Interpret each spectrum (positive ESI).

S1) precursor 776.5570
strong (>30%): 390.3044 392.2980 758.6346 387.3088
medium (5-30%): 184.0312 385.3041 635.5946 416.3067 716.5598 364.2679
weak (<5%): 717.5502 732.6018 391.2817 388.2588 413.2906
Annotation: Best ion formula, uncertain: C45H79NO7P+. Retention 56.3 min.

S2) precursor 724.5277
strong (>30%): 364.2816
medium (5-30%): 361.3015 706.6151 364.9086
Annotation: The ion is C41H75NO7P+. This scan alone may not settle the call. Retention 55.0 min.

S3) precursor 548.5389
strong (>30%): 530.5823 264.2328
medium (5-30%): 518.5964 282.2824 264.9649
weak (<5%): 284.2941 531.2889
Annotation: Best ion formula, uncertain: C36H70NO2+. Much of the strong signal is not assigned to this ion. Retention 57.7 min.

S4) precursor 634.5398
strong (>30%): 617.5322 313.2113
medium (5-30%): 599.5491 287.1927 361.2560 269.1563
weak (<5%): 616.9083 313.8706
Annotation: Best ion formula, uncertain: C39H72NO5+. Much of the strong signal is not assigned to this ion. Retention 57.6 min.

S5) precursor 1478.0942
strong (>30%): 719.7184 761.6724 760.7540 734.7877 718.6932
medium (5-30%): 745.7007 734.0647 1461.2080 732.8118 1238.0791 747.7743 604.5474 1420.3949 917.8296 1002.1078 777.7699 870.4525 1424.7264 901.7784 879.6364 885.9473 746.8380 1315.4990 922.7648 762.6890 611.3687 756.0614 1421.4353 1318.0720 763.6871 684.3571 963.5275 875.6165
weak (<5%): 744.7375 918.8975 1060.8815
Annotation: Best ion formula, uncertain: C82H156N2NaO14P2+. This ion alone may not settle the call. Much of the strong signal is not assigned to this ion. Retention 57.1 min.

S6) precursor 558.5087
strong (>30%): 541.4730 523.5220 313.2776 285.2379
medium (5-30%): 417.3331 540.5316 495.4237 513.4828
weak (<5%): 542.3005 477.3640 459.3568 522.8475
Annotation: Best ion formula, uncertain: C33H68NO5+. Much of the strong signal is not assigned to this ion. Retention 56.9 min.

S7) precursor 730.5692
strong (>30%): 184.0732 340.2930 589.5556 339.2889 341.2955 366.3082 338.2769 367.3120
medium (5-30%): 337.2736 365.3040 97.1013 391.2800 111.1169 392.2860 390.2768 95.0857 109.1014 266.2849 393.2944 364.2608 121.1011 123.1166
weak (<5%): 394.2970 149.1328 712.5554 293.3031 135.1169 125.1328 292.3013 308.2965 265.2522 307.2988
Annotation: Best ion formula, uncertain: C41H81NO7P+. This scan alone may not settle the call. Confidence 0.69. Retention 57.8 min.
Peak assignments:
589.5556: C39H73O3+
394.2970: C23H40NO4+
390.2768: C20H41NO4P+
365.3040: C23H41O3+
364.2608: C18H39NO4P+
339.2889: C21H39O3+
337.2736: C21H37O3+
266.2849: C18H36N+
184.0732: C5H15NO4P+
149.1328: C11H17+
123.1166: C9H15+
121.1011: C9H13+
111.1169: C8H15+
109.1014: C8H13+
97.1013: C7H13+
95.0857: C7H11+

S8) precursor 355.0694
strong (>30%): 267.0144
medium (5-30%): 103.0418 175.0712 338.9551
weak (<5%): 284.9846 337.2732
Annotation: Likely siloxane background ion. This scan alone may not settle the call. Confidence 0.93. Retention 57.5 min.

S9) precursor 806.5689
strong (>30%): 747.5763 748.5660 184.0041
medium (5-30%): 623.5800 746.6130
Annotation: Best ion formula, uncertain: C46H81NO8P+. Retention 53.4 min.

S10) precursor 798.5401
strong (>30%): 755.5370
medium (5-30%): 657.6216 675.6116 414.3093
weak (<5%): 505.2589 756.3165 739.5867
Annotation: Tentatively the lipid PE O-40:7 (C45H78NO7P, [M+Na]+). This scan alone may not settle the call. Confidence 0.69. Retention 56.8 min.
Peak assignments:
755.5370: C44H77NaO6P+
414.3093: C21H46NNaO3P+

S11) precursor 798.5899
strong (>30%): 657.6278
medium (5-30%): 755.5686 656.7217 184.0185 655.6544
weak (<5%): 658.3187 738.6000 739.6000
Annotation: Best ion formula, uncertain: C45H83NO8P+. The selected precursor is its M+2 isotope peak. Retention 57.9 min.

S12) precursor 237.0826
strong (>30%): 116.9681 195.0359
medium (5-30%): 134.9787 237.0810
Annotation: Likely calcium adduct ion: CaC8H21O3S+. Confidence 0.93. Retention 55.8 min.

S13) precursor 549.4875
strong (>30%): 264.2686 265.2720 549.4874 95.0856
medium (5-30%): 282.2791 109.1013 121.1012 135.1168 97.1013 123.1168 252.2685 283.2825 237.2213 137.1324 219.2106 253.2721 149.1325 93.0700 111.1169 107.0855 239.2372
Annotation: The ion is C35H65O4+. This scan alone may not settle the call. Much of the strong signal is not assigned to this ion. Retention 57.6 min.

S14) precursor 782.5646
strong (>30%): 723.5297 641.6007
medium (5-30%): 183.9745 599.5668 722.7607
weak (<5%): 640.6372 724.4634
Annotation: Best ion formula, uncertain: C42H82NNaO8P+. Confidence 0.58. Retention 57.8 min.
Peak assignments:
641.6007: C40H82O3P+

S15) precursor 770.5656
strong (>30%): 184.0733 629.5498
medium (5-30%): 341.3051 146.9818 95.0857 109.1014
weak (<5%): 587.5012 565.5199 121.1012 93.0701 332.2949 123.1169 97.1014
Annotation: The ion is C43H81NO8P+. Likely class: Glycerophospholipids. This scan alone may not settle the call. Confidence 0.95. Retention 57.8 min.
Peak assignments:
629.5498: C41H73O4+
587.5012: C38H67O4+
565.5199: C36H69O4+
341.3051: C21H41O3+
184.0733: C5H15NO4P+
109.1014: C8H13+
95.0857: C7H11+

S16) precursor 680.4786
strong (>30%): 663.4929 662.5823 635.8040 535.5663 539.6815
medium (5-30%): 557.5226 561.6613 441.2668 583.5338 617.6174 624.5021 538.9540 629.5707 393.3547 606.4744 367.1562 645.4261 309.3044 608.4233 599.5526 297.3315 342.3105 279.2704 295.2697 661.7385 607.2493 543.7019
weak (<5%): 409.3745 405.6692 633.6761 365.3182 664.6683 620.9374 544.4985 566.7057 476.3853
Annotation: Best ion formula, uncertain: C42H67NO4P+. This ion alone may not settle the call. Much of the strong signal is not assigned to this ion. Retention 57.5 min.

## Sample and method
Source: Mus musculus
Mass spectrometer: LTQ Orbitrap Velos Pro
Study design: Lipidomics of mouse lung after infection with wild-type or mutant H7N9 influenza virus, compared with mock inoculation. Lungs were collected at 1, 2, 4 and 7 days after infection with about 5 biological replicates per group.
Material: lung
Method: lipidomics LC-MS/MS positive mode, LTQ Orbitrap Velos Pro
Time: 1 days
Project: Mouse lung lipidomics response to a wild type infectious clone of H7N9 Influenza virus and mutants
